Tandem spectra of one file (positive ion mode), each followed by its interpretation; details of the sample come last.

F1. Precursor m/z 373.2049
strong (>30%): 295.1686 [C20H23O2+] 313.1808 [C20H25O3+]
medium (5-30%): 161.0973 [C11H13O+] 163.1105 [C11H15O+] 187.1162 189.0911 [C12H13O2+] 199.1093 [C14H15O+] 211.1129 [C15H15O+] 227.1430 [C16H19O+] 253.1272 267.1773 277.1613 [C20H21O+] 285.1905 296.1728 314.1857 373.2008 [C22H29O5+ precursor]
weak (<5%): 159.0810 [C11H11O+] 173.1361 225.1344 253.1544 295.2254
Annotation: Likely formula C22H28O5 ([M+H]+, ion C22H29O5+). This scan alone may not settle the call. Estimated probability 0.78. Eluted at 8.0 min.

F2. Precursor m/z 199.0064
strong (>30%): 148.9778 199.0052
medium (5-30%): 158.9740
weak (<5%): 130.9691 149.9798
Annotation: Likely inorganic or metal-containing ion. Estimated probability 0.80. Eluted at 8.1 min.

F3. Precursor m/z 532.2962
strong (>30%): 295.1705 [C20H23O2+]
medium (5-30%): 83.0493 [C5H7O+] 225.1278 [C16H17O+] 237.1282 [C17H17O+] 249.1643 [C19H21+] 253.1233 [C17H17O2+] 267.1754 [C19H23O+] 268.1790 277.1597 [C20H21O+] 278.1630 296.1740 313.1810 [C20H25O3+] 314.1840 327.1966 [C21H27O3+] 337.1800 [C22H25O3+] 338.1834 355.1903 [C22H27O4+] 356.1934 395.2220 [C25H31O4+]
weak (<5%): 211.1127 [C15H15O+] 239.1066 [C16H15O2+]
Annotation: Likely formula C29H38O8 ([M+NH4]+, ion C29H42NO8+). This scan alone may not settle the call. Estimated probability 0.87. Eluted at 8.5 min.

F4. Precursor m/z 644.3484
strong (>30%): 105.0336 [C7H5O+] 269.1899 [C19H25O+] 279.1749 [C20H23O+] 297.1854 [C20H25O2+] 315.1962 [C20H27O3+] 609.3032 [C35H45O9+]
medium (5-30%): 107.0489 [C7H7O+] 173.1328 [C13H17+] 213.1281 [C15H17O+] 241.1982 251.1806 [C19H23+] 255.1362 [C17H19O2+] 298.1881 329.2107 [C21H29O3+] 357.2046 [C22H29O4+] 385.2370 [C24H33O4+] 403.2478 [C24H35O5+] 419.2197 [C27H31O4+] 463.2716 [C26H39O7+] 567.2962 [C33H43O8+] 585.3065 [C33H45O9+] 610.3104
Annotation: Likely formula C35H46O10 ([M+NH4]+, ion C35H50NO10+). Estimated probability 0.90. Eluted at 8.1 min.

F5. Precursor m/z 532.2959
strong (>30%): 295.1703 [C20H23O2+]
medium (5-30%): 83.0492 [C5H7O+] 225.1290 [C16H17O+] 237.1281 [C17H17O+] 239.1080 [C16H15O2+] 249.1646 [C19H21+] 253.1222 [C17H17O2+] 267.1750 [C19H23O+] 268.1786 277.1591 [C20H21O+] 278.1640 296.1730 313.1804 [C20H25O3+] 314.1843 327.1962 [C21H27O3+] 337.1805 [C22H25O3+] 338.1823 355.1900 [C22H27O4+] 356.1958 395.2206 [C25H31O4+]
weak (<5%): 211.1132 [C15H15O+]
Annotation: Likely formula C29H38O8 ([M+NH4]+, ion C29H42NO8+). This scan alone may not settle the call. Estimated probability 0.87. Eluted at 8.5 min.

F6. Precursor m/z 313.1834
strong (>30%): 313.1800 [C20H25O3+ precursor]
medium (5-30%): 123.0805 [C8H11O+] 163.1106 [C11H15O+] 207.1179 [C16H15+] 211.1125 [C15H15O+] 225.1265 [C16H17O+] 267.1760 [C19H23O+] 295.1700 [C20H23O2+]
weak (<5%): 93.0694 [C7H9+] 143.0849 [C11H11+] 147.0817 [C10H11O+] 171.0840 173.0980 181.1035 191.1062 [C12H15O2+] 195.1152 [C15H15+] 197.1337 [C15H17+] 223.1154 227.1104 277.1574 [C20H21O+] 285.1834 [C19H25O2+] 296.1713
Annotation: Best ion formula, uncertain: C20H25O3+. Estimated probability 0.74. Eluted at 8.0 min.

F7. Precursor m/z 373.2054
strong (>30%): 295.1703 [C20H23O2+] 313.1800 [C20H25O3+]
medium (5-30%): 159.0791 [C11H11O+] 161.0974 [C11H13O+] 163.1114 [C11H15O+] 187.1162 189.0927 [C12H13O2+] 199.1142 225.1263 [C16H17O+] 229.1241 [C15H17O2+] 253.1253 267.1739 [C19H23O+] 277.1590 [C20H21O+] 296.1714 314.1839 337.1802 [C22H25O3+]
weak (<5%): 147.0814 [C10H11O+] 239.1067 [C16H15O2+] 271.1334 [C17H19O3+] 355.1979
Annotation: Likely formula C22H28O5 ([M+H]+, ion C22H29O5+). This scan alone may not settle the call. Estimated probability 0.72. Eluted at 8.3 min.

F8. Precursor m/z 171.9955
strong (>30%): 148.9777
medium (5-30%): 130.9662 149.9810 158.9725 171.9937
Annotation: Likely inorganic or metal-containing ion. Estimated probability 0.80. Eluted at 8.3 min.

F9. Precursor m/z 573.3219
strong (>30%): 253.1968 [C19H25+] 267.1740 [C19H23O+] 281.1904 [C20H25O+] 295.1694 [C20H23O2+] 299.1996 [C20H27O2+] 313.1836 [C13H29O8+]
medium (5-30%): 97.0656 [C6H9O+] 105.0318 [C7H5O+] 271.2033 271.2095 277.1601 [C20H21O+] 282.1911 [C12H28NO6+] 296.1750 300.2027 314.1810 [C12H28NO8+] 331.1977 337.1735 [C17H25N2O5+] 433.2608 453.2332 [C26H33N2O5+] 537.2830 538.2969 573.3284
Annotation: Best ion formula, uncertain: C31H45N2O8+. Another ion of the same compound would help confirm this. Estimated probability 0.62. Eluted at 8.5 min.

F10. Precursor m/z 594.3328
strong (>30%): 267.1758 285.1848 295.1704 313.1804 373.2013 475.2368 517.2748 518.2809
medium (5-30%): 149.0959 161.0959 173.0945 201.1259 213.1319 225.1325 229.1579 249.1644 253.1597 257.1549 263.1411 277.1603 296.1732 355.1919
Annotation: Tentative formulas, best first: C28H52NO10S+ 0.12. Eluted at 8.4 min.

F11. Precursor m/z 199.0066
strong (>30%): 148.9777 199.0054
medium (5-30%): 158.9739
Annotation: Likely inorganic or metal-containing ion. Estimated probability 0.80. Eluted at 8.2 min.

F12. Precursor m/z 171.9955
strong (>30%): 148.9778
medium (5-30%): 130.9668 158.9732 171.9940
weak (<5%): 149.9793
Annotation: Likely inorganic or metal-containing ion. Estimated probability 0.80. Eluted at 8.1 min.

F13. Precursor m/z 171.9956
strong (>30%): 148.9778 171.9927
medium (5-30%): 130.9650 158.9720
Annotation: Likely inorganic or metal-containing ion. Estimated probability 0.80. Eluted at 8.3 min.

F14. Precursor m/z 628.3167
strong (>30%): 267.1776 [C12H27O6+] 285.1876 [C19H25O2+] 295.1698 [C20H23O2+] 313.1786 [C20H25O3+] 551.2604 [C32H39O8+]
medium (5-30%): 91.0541 [C7H7+] 161.0953 [C11H13O+] 225.1304 [C9H21O6+] 229.1263 229.1615 249.1628 [C19H21+] 253.1584 [C18H21O+] 257.1552 [C17H21O2+] 257.1888 [C18H25O+] 268.1759 [C11H26NO6+] 277.1582 [C20H21O+] 296.1741 314.1822 331.1903 [C20H27O4+] 355.1909 [C22H27O4+] 373.2030 552.2658
Annotation: Best ion formula, uncertain: C34H46NO10+. This scan alone may not settle the call. Estimated probability 0.75. Eluted at 8.0 min.

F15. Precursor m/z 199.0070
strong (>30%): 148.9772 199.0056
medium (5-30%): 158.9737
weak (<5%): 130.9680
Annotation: Likely inorganic or metal-containing ion. Estimated probability 0.80. Eluted at 8.4 min.

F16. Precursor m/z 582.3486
strong (>30%): 295.1698 [C20H23O2+] 313.1800 [C20H25O3+]
medium (5-30%): 97.0647 [C6H9O+] 267.1762 [C19H23O+] 277.1598 [C20H21O+] 296.1737 314.1835 337.1772 [C22H25O3+] 355.1896 [C22H27O4+] 373.2023 [C22H29O5+]
weak (<5%): 161.0956 [C11H13O+] 183.1181 [C14H15+] 253.1219 [C17H17O2+] 374.2054
Annotation: Likely formula C34H44O7 ([M+NH4]+, ion C34H48NO7+). This scan alone may not settle the call. Estimated probability 0.87. Eluted at 8.3 min.

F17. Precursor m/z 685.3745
strong (>30%): 88.0753 [C4H10NO+]
medium (5-30%): 88.1161 89.0782 105.0327 [C7H5O+] 215.1387 [C10H19N2O3+] 239.1427 [C17H19O+] 267.1757 [C19H23O+] 277.1595 [C20H21O+] 279.1682 [C15H23N2O3+] 295.1655 297.1888 [C13H29O7+] 313.1772 355.1871 429.2378 683.2948
weak (<5%): 71.0467 76.0671 92.0706 [C3H10NO2+] 109.0250 417.2072
Annotation: Best ion formula, uncertain: C37H53N2O10+. Another ion of the same compound would help confirm this. Estimated probability 0.69. Eluted at 8.3 min.

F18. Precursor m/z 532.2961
strong (>30%): 295.1709 [C20H23O2+] 313.1807 [C20H25O3+]
medium (5-30%): 83.0491 [C5H7O+] 225.1281 [C16H17O+] 237.1287 [C17H17O+] 239.1077 [C16H15O2+] 249.1649 [C19H21+] 253.1236 [C17H17O2+] 267.1753 [C19H23O+] 268.1792 277.1600 [C20H21O+] 278.1624 296.1738 314.1841 327.1957 [C21H27O3+] 337.1805 [C22H25O3+] 338.1841 355.1911 [C22H27O4+] 356.1943 395.2222 [C25H31O4+]
weak (<5%): 211.1121 [C15H15O+]
Annotation: Likely formula C29H38O8 ([M+NH4]+, ion C29H42NO8+). This scan alone may not settle the call. Estimated probability 0.87. Eluted at 8.5 min.

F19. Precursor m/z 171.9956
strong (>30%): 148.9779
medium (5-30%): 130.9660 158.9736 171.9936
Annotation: Likely inorganic or metal-containing ion. Estimated probability 0.80. Eluted at 7.9 min.

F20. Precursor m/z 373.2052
strong (>30%): 295.1694 [C20H23O2+] 313.1808 [C20H25O3+]
medium (5-30%): 161.0958 [C11H13O+] 163.1133 [C11H15O+] 187.1131 [C13H15O+] 189.0931 199.1119 [C14H15O+] 227.1476 253.1238 [C17H17O2+] 267.1761 [C19H23O+] 277.1591 [C20H21O+] 285.1857 [C19H25O2+] 296.1743 314.1839 373.2022 [C22H29O5+ precursor]
weak (<5%): 121.1036 137.0957 [C9H13O+] 159.0789 [C11H11O+] 171.0842
Annotation: Likely formula C22H28O5 ([M+H]+, ion C22H29O5+). This scan alone may not settle the call. Estimated probability 0.72. Eluted at 8.3 min.

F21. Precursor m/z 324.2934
strong (>30%): 324.2920 [C20H38NO2+ precursor]
medium (5-30%): 95.0850 [C7H11+] 109.1027 [C8H13+] 123.1208 133.0974 137.0934 151.1481 [C11H19+] 161.1343 163.1497 [C12H19+] 263.2379 [C18H31O+] 306.2812 [C20H36NO+] 307.2153 307.2645 [C20H35O2+]
weak (<5%): 83.0886 96.0896 97.0636 [C6H9O+] 135.1191 137.1318 [C10H17+] 179.1811 [C13H23+] 193.1626 212.1658 [C12H22NO2+] 264.2364
Annotation: Ion formula C20H38NO2+; adduct and structure open. This scan alone may not settle the call. Estimated probability 0.93. Eluted at 8.2 min.

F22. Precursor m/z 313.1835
strong (>30%): 313.1814 [C20H25O3+ precursor]
medium (5-30%): 123.0794 [C8H11O+] 159.0831 161.0990 163.1123 [C11H15O+] 207.1181 [C16H15+] 209.1330 [C16H17+] 211.1132 [C15H15O+] 225.1297 253.1162 267.1714 [C19H23O+] 277.1597 [C20H21O+] 295.1683 [C20H23O2+] 297.1844
weak (<5%): 105.0693 [C8H9+] 121.0681 131.0859 [C10H11+] 145.1037 149.0981 173.0965 [C12H13O+] 197.1319 [C15H17+] 213.1283 [C15H17O+]
Annotation: Best ion formula, uncertain: C20H25O3+. This scan alone may not settle the call. Estimated probability 0.73. Eluted at 8.0 min.

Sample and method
Instrument: Maxis II q-TOF
Study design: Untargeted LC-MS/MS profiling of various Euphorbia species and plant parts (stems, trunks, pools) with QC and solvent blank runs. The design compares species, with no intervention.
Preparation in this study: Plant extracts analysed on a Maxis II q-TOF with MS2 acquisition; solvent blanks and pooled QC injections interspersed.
Run type: pooled QC
Data set: Various plant parts
Keywords: Euphorbia, LC-MS
Repository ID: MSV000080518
